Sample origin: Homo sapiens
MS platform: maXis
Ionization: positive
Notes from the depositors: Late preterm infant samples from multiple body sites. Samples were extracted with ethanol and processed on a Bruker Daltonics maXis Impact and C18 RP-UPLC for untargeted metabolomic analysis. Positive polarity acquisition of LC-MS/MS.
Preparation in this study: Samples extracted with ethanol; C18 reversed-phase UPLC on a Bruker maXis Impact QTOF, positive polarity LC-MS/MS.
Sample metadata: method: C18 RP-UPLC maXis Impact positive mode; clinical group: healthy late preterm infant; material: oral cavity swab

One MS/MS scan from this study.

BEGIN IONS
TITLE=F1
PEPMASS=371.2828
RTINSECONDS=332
371.2824 100 C21H39O5+ precursor
229.1464 26 C12H21O4+
109.1021 23 C8H13+
353.2049 18
81.0715 14 C6H9+
281.2141 11 C17H29O3+
151.1135 9 C10H15O+
95.0873 9 C7H11+
93.0698 9 C7H9+
369.2654 9
335.1949 9
125.0983 8 C8H13O+
269.1784 7 C15H25O4+
147.1157 7 C11H15+
277.2230 7
121.1043 7
107.0874 7 C8H11+
145.1061 7
133.1038 6
119.0872 6 C9H11+
123.0829 6 C8H11O+
149.1336 6 C11H17+
247.0903 6
105.0332 6 C7H5O+
163.1188 6
263.2062 6
105.0717 6 C8H9+
111.0825 5 C7H11O+
END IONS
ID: Tentative composition C21H39O5+. A better scan would help confirm this.
